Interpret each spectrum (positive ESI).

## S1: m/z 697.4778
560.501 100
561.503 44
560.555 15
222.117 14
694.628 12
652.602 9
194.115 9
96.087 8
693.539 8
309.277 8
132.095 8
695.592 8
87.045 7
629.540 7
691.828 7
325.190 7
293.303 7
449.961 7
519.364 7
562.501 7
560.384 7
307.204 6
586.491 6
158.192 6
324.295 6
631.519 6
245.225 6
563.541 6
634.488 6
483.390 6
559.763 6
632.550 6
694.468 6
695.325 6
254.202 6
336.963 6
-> Low-mass fragments fit 158.192 C10H24N+, 87.045 C4H7O2+. No confident formula. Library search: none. It comes off at 758 s.

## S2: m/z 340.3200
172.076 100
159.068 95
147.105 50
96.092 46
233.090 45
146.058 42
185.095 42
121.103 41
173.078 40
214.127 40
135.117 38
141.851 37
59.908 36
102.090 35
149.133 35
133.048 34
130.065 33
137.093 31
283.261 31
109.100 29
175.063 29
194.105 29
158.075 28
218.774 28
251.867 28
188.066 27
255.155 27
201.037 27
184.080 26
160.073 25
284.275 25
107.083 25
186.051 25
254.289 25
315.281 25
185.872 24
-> Low-mass fragments fit 135.117 C10H15+, 130.065 C9H8N+. Tentative formulas, best first: C21H42NO2+ 0.23. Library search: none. It comes off at 496 s.

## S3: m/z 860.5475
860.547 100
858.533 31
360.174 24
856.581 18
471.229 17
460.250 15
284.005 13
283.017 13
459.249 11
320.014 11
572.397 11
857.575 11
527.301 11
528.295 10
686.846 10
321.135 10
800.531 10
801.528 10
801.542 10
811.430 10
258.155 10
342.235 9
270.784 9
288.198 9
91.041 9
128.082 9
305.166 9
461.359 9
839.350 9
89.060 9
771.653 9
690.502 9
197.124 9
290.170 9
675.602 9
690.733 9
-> Losses from the precursor: C2H4O2 to 800.531. Low-mass fragments fit 89.060 C4H9O2+. No confident formula. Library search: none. It comes off at 614 s.

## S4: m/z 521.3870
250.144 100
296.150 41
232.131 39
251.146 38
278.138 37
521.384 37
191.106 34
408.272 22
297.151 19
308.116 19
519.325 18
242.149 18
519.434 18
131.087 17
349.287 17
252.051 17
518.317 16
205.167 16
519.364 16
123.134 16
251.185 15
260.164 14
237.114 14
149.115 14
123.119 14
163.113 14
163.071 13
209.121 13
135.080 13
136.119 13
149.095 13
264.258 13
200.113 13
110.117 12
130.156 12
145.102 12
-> Low-mass fragments fit 145.102 C11H13+, 131.087 C10H11+. No confident formula. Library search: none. It comes off at 620 s.

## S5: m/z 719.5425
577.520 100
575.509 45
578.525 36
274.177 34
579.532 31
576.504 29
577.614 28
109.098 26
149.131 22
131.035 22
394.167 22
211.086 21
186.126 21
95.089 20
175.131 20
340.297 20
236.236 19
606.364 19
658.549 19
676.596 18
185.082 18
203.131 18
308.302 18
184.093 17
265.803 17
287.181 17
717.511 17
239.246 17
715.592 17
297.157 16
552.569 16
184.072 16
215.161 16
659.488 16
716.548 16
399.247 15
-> Ion formula probably C39H77NO8P+. The selected precursor is its M+1 isotope peak. Estimated probability 0.69. It comes off at 697 s.

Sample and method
Species named by the depositors: Homo sapiens
MS platform: maXis
Preparation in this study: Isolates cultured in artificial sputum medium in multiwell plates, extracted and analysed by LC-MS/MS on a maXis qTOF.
Material: culture
Medium: artificial sputum medium
Dataset: CF Strains ASM Media
